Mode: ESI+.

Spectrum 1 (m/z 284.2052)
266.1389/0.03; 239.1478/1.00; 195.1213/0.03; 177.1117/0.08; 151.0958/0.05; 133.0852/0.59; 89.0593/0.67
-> [M+NH4]+ of C12H26O6; best candidate, uncertain: 3,6,9,12,15-Pentaoxaheptadecan-1-ol, CCOCCOCCOCCOCCOCCO. Class: Organooxygen compounds. Elutes at 2.4 min.
Peak assignments: 89.0593 C4H9O2+; 133.0852 C6H13O3+; 151.0958 C6H15O4+; 239.1478 C10H23O6+
Candidates for C12H26O6 [M+NH4]+, with the chance of each: 3,6,9,12,15-Pentaoxaheptadecan-1-ol, CCOCCOCCOCCOCCOCCO (55%); something else (45%)

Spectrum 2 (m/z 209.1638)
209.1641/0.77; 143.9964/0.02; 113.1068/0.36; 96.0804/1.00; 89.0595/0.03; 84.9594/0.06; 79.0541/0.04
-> Best ion formula, uncertain: C12H21N2O+. Elutes at 2.4 min.
Peak assignments: 96.0804 C6H10N+; 113.1068 C6H13N2+; 209.1641 C12H21N2O+ precursor

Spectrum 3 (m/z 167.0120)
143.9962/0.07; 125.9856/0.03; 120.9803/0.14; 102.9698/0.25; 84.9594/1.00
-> Likely inorganic or metal-containing ion. Elutes at 2.4 min.

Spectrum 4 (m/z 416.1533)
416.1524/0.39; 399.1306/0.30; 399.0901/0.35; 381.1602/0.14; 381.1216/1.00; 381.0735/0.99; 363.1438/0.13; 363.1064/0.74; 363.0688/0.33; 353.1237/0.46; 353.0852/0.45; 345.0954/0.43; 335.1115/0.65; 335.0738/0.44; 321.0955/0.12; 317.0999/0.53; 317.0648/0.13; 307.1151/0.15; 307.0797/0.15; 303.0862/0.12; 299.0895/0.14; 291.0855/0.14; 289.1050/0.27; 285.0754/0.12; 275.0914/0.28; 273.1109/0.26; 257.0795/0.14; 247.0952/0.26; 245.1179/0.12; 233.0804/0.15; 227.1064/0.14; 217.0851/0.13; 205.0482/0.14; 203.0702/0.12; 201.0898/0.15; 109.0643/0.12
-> C18H26NO10+; most likely C18H22O10 as [M+NH4]+. No structure assigned. Elutes at 2.5 min.
Peak assignments: 109.0643 C7H9O+; 201.0898 C13H13O2+; 203.0702 C12H11O3+; 205.0482 C11H9O4+; 217.0851 C13H13O3+; 227.1064 C15H15O2+; 233.0804 C13H13O4+; 247.0952 C14H15O4+; 257.0795 C15H13O4+; 273.1109 C16H17O4+; 275.0914 C15H15O5+; 285.0754 C16H13O5+; 289.1050 C16H17O5+; 291.0855 C15H15O6+; 299.0895 C17H15O5+; 303.0862 C16H15O6+; 307.0797 C15H15O7+; 307.1151 C16H19O6+; 317.0648 C16H13O7+; 317.0999 C17H17O6+; 321.0955 C16H17O7+; 335.0738 C16H15O8+; 335.1115 C17H19O7+; 345.0954 C18H17O7+; 353.0852 C16H17O9+; 363.1064 C18H19O8+; 416.1524 C18H26NO10+ precursor

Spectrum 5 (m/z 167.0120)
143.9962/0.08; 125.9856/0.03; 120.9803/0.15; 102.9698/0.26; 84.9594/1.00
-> Likely inorganic or metal-containing ion. Elutes at 2.5 min.

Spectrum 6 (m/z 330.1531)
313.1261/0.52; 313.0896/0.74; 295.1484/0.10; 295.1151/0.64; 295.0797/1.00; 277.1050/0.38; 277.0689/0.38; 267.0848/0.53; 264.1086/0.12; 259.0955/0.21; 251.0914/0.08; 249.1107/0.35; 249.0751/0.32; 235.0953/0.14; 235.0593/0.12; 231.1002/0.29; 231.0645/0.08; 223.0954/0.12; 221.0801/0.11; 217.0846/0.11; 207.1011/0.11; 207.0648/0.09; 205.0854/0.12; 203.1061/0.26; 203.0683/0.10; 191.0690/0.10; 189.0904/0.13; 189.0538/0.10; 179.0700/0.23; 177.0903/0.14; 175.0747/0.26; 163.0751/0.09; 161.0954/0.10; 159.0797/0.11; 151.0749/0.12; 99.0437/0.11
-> Mass differences fit NH3 to 313.1261. Fragments with one fitting formula: 99.0437 C5H7O2+. Formula: undetermined. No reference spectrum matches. Elutes at 2.5 min.

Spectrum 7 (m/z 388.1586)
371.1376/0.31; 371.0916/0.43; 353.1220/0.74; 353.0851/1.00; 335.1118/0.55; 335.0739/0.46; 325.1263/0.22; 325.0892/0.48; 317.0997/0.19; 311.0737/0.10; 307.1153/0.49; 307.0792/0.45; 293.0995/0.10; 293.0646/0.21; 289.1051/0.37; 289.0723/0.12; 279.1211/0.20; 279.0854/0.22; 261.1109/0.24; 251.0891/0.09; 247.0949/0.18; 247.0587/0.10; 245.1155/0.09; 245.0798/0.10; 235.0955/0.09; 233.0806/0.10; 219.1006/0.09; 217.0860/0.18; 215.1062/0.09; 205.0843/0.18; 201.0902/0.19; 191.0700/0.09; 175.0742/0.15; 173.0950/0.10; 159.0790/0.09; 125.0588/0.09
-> C17H26NO9+; most likely C17H22O9 as [M+NH4]+. No structure assigned. Elutes at 2.5 min.
Peak assignments: 125.0588 C7H9O2+; 159.0790 C11H11O+; 173.0950 C12H13O+; 175.0742 C11H11O2+; 191.0700 C11H11O3+; 201.0902 C13H13O2+; 205.0843 C12H13O3+; 215.1062 C14H15O2+; 219.1006 C13H15O3+; 235.0955 C13H15O4+; 245.0798 C14H13O4+; 245.1155 C15H17O3+; 247.0949 C14H15O4+; 261.1109 C15H17O4+; 279.0854 C14H15O6+; 279.1211 C15H19O5+; 289.1051 C16H17O5+; 293.0646 C14H13O7+; 293.0995 C15H17O6+; 307.0792 C15H15O7+; 307.1153 C16H19O6+; 311.0737 C14H15O8+; 317.0997 C17H17O6+; 325.0892 C15H17O8+; 325.1263 C16H21O7+; 335.1118 C17H19O7+; 353.1220 C17H21O8+

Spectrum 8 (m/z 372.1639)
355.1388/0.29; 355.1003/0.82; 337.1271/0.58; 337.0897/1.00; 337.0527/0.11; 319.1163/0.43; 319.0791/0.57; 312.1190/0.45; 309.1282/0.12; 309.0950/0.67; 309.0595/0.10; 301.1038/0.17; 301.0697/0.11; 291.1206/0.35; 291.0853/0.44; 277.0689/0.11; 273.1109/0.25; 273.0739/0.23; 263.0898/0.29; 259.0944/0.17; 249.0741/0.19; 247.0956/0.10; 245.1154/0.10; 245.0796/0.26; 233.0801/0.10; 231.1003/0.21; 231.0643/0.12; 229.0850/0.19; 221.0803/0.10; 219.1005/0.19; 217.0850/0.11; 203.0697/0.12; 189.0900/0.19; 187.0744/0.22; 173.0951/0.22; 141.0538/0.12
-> C17H26NO8+; most likely C17H22O8 as [M+NH4]+. No structure assigned. Elutes at 2.5 min.
Peak assignments: 141.0538 C7H9O3+; 173.0951 C12H13O+; 187.0744 C12H11O2+; 189.0900 C12H13O2+; 203.0697 C12H11O3+; 219.1005 C13H15O3+; 221.0803 C12H13O4+; 229.0850 C14H13O3+; 231.1003 C14H15O3+; 245.0796 C14H13O4+; 245.1154 C15H17O3+; 247.0956 C14H15O4+; 259.0944 C15H15O4+; 263.0898 C14H15O5+; 273.0739 C15H13O5+; 273.1109 C16H17O4+; 277.0689 C14H13O6+; 291.0853 C15H15O6+; 291.1206 C16H19O5+; 309.0950 C15H17O7+; 312.1190 C15H20O7+•; 319.1163 C17H19O6+; 337.1271 C17H21O7+; 355.1388 C17H23O8+

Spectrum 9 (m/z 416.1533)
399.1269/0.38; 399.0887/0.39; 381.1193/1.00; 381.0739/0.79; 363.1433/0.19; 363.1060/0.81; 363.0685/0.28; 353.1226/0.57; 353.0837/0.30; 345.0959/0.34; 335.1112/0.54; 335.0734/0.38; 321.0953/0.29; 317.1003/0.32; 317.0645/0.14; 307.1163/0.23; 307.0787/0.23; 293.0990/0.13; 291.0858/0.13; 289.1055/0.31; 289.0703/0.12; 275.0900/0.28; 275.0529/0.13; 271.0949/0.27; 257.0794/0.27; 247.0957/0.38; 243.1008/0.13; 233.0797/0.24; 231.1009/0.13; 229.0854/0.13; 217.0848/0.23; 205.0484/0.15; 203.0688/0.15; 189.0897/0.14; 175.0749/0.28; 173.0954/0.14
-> C18H26NO10+; most likely C18H22O10 as [M+NH4]+. No structure assigned. A better scan would help confirm this. Elutes at 2.6 min.
Peak assignments: 173.0954 C12H13O+; 175.0749 C11H11O2+; 189.0897 C12H13O2+; 203.0688 C12H11O3+; 205.0484 C11H9O4+; 217.0848 C13H13O3+; 231.1009 C14H15O3+; 233.0797 C13H13O4+; 243.1008 C15H15O3+; 247.0957 C14H15O4+; 257.0794 C15H13O4+; 271.0949 C16H15O4+; 275.0900 C15H15O5+; 289.0703 C15H13O6+; 289.1055 C16H17O5+; 291.0858 C15H15O6+; 307.0787 C15H15O7+; 307.1163 C16H19O6+; 317.0645 C16H13O7+; 317.1003 C17H17O6+; 321.0953 C16H17O7+; 335.0734 C16H15O8+; 335.1112 C17H19O7+; 345.0959 C18H17O7+; 353.0837 C16H17O9+; 353.1226 C17H21O8+; 363.1060 C18H19O8+; 399.1269 C18H23O10+

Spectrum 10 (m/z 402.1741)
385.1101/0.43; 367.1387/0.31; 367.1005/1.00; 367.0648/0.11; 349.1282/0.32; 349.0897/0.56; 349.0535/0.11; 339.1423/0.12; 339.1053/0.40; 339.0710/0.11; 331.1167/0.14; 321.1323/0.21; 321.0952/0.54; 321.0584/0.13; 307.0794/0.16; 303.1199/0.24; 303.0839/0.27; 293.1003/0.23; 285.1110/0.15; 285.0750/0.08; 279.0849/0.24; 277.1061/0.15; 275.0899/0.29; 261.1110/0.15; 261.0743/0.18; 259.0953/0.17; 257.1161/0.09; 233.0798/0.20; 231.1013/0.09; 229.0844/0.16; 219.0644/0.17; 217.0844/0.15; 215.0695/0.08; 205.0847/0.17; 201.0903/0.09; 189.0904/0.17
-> C18H28NO9+; most likely C18H24O9 as [M+NH4]+. No structure assigned. Elutes at 2.6 min.
Peak assignments: 189.0904 C12H13O2+; 201.0903 C13H13O2+; 205.0847 C12H13O3+; 215.0695 C13H11O3+; 217.0844 C13H13O3+; 219.0644 C12H11O4+; 257.1161 C16H17O3+; 259.0953 C15H15O4+; 261.1110 C15H17O4+; 275.0899 C15H15O5+; 277.1061 C15H17O5+; 285.0750 C16H13O5+; 285.1110 C17H17O4+; 293.1003 C15H17O6+; 303.0839 C16H15O6+; 307.0794 C15H15O7+; 321.0952 C16H17O7+; 321.1323 C17H21O6+; 331.1167 C18H19O6+; 339.1053 C16H19O8+; 339.1423 C17H23O7+; 349.1282 C18H21O7+; 367.1387 C18H23O8+

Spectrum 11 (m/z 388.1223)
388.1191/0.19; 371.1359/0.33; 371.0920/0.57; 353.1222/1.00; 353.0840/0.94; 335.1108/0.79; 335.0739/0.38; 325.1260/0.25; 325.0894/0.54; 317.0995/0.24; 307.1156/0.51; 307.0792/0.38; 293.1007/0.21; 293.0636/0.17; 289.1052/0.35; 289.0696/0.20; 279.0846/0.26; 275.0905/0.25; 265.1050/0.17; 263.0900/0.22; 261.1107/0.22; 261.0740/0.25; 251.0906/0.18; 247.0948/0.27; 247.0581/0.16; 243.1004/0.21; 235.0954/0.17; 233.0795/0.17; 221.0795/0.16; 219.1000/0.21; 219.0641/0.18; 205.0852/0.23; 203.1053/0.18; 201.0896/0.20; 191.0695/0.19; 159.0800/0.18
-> C16H22NO10+; most likely C16H18O10 as [M+NH4]+. No structure assigned. Elutes at 2.6 min.
Peak assignments: 159.0800 C11H11O+; 191.0695 C11H11O3+; 201.0896 C13H13O2+; 203.1053 C13H15O2+; 205.0852 C12H13O3+; 219.0641 C12H11O4+; 219.1000 C13H15O3+; 221.0795 C12H13O4+; 233.0795 C13H13O4+; 235.0954 C13H15O4+; 243.1004 C15H15O3+; 247.0581 C13H11O5+; 247.0948 C14H15O4+; 251.0906 C13H15O5+; 261.0740 C14H13O5+; 261.1107 C15H17O4+; 263.0900 C14H15O5+; 265.1050 C14H17O5+; 275.0905 C15H15O5+; 279.0846 C14H15O6+; 289.0696 C15H13O6+; 293.0636 C14H13O7+; 293.1007 C15H17O6+; 307.0792 C15H15O7+; 325.0894 C15H17O8+; 335.0739 C16H15O8+; 353.0840 C16H17O9+; 388.1191 C16H22NO10+ precursor

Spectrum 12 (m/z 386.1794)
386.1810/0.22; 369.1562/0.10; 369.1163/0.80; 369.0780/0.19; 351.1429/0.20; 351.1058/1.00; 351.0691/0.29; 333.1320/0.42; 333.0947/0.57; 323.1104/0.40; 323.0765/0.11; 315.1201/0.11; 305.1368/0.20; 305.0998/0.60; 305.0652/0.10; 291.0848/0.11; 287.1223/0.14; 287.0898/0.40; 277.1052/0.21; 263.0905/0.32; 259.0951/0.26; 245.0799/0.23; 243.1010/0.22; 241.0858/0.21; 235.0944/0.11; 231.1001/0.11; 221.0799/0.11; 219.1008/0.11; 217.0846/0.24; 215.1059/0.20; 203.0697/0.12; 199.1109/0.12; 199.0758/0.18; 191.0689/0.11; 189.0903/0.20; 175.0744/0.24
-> C18H28NO8+; most likely C18H24O8 as [M+NH4]+. No structure assigned. Elutes at 2.6 min.

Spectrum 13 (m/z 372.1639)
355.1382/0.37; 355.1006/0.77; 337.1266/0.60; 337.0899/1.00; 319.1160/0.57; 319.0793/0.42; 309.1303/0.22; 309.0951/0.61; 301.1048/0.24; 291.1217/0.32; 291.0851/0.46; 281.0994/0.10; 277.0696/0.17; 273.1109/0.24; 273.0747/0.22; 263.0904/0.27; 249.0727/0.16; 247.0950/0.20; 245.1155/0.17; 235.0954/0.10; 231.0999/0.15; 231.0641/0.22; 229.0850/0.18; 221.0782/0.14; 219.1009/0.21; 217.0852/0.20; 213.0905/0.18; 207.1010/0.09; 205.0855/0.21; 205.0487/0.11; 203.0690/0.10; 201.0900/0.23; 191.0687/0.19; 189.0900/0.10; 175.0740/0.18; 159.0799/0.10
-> C17H26NO8+; most likely C17H22O8 as [M+NH4]+. No structure assigned. Elutes at 2.6 min.
Peak assignments: 159.0799 C11H11O+; 175.0740 C11H11O2+; 189.0900 C12H13O2+; 191.0687 C11H11O3+; 201.0900 C13H13O2+; 203.0690 C12H11O3+; 205.0855 C12H13O3+; 207.1010 C12H15O3+; 213.0905 C14H13O2+; 219.1009 C13H15O3+; 229.0850 C14H13O3+; 231.0999 C14H15O3+; 235.0954 C13H15O4+; 245.1155 C15H17O3+; 247.0950 C14H15O4+; 263.0904 C14H15O5+; 273.0747 C15H13O5+; 273.1109 C16H17O4+; 277.0696 C14H13O6+; 291.0851 C15H15O6+; 291.1217 C16H19O5+; 301.1048 C17H17O5+; 309.0951 C15H17O7+; 319.1160 C17H19O6+; 337.1266 C17H21O7+; 355.1382 C17H23O8+

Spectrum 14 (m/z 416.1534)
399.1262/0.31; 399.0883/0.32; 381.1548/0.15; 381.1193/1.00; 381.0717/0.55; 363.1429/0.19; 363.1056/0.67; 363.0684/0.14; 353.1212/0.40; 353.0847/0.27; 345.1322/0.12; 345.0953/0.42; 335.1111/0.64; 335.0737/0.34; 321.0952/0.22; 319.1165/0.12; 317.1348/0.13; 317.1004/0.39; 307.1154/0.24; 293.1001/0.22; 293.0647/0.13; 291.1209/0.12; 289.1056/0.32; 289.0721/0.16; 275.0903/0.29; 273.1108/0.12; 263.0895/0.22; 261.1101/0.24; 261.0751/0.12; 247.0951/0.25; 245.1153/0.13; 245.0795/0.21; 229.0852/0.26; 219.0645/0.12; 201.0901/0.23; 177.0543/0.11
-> C18H26NO10+; most likely C18H22O10 as [M+NH4]+. No structure assigned. Elutes at 2.7 min.
Peak assignments: 177.0543 C10H9O3+; 201.0901 C13H13O2+; 219.0645 C12H11O4+; 245.1153 C15H17O3+; 247.0951 C14H15O4+; 261.1101 C15H17O4+; 263.0895 C14H15O5+; 273.1108 C16H17O4+; 275.0903 C15H15O5+; 289.1056 C16H17O5+; 291.1209 C16H19O5+; 293.1001 C15H17O6+; 307.1154 C16H19O6+; 317.1004 C17H17O6+; 319.1165 C17H19O6+; 321.0952 C16H17O7+; 335.0737 C16H15O8+; 335.1111 C17H19O7+; 345.0953 C18H17O7+; 353.0847 C16H17O9+; 353.1212 C17H21O8+; 363.1056 C18H19O8+; 399.1262 C18H23O10+

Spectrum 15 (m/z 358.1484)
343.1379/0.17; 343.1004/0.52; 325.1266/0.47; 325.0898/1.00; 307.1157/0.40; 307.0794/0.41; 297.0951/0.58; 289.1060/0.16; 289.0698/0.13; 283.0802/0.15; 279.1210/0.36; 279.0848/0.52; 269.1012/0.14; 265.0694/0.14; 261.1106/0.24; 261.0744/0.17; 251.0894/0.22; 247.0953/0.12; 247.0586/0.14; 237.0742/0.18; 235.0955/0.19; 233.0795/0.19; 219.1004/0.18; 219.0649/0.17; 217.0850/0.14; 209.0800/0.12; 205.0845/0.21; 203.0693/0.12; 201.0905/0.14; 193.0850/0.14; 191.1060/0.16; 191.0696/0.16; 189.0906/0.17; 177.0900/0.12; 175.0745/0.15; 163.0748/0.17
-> C16H24NO8+; most likely C16H20O8 as [M+NH4]+. No structure assigned. A better scan would help confirm this. Elutes at 2.7 min.
Peak assignments: 163.0748 C10H11O2+; 175.0745 C11H11O2+; 177.0900 C11H13O2+; 189.0906 C12H13O2+; 191.0696 C11H11O3+; 191.1060 C12H15O2+; 193.0850 C11H13O3+; 201.0905 C13H13O2+; 205.0845 C12H13O3+; 209.0800 C11H13O4+; 217.0850 C13H13O3+; 219.1004 C13H15O3+; 233.0795 C13H13O4+; 235.0955 C13H15O4+; 237.0742 C12H13O5+; 247.0586 C13H11O5+; 247.0953 C14H15O4+; 251.0894 C13H15O5+; 261.0744 C14H13O5+; 261.1106 C15H17O4+; 265.0694 C13H13O6+; 269.1012 C13H17O6+; 279.0848 C14H15O6+; 279.1210 C15H19O5+; 283.0802 C13H15O7+; 297.0951 C14H17O7+

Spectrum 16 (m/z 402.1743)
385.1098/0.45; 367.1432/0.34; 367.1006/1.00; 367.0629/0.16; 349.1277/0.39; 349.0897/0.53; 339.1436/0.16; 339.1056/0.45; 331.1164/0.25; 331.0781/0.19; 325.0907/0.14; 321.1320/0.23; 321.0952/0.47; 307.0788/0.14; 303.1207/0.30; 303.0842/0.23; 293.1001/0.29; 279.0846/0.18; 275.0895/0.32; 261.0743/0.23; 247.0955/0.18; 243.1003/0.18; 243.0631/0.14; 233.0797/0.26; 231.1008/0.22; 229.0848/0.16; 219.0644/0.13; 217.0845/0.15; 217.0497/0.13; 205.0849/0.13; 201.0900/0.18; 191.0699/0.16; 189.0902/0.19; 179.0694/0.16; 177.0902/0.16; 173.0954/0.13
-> C18H28NO9+; most likely C18H24O9 as [M+NH4]+. No structure assigned. Elutes at 2.7 min.
Peak assignments: 173.0954 C12H13O+; 177.0902 C11H13O2+; 179.0694 C10H11O3+; 189.0902 C12H13O2+; 191.0699 C11H11O3+; 201.0900 C13H13O2+; 205.0849 C12H13O3+; 217.0845 C13H13O3+; 219.0644 C12H11O4+; 243.1003 C15H15O3+; 275.0895 C15H15O5+; 293.1001 C15H17O6+; 303.0842 C16H15O6+; 303.1207 C17H19O5+; 307.0788 C15H15O7+; 321.0952 C16H17O7+; 321.1320 C17H21O6+; 325.0907 C15H17O8+; 331.1164 C18H19O6+; 339.1056 C16H19O8+; 339.1436 C17H23O7+; 349.1277 C18H21O7+

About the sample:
Source given for the study: environmental samples
MS platform: Q Exactive
Run details: extract: solid phase extraction (PPL), methanol; method: C18 reverse phase, positive mode, Q Exactive; material: soil dissolved organic matter; setting: Amazon rain-forest soil
Title: Soil DOM
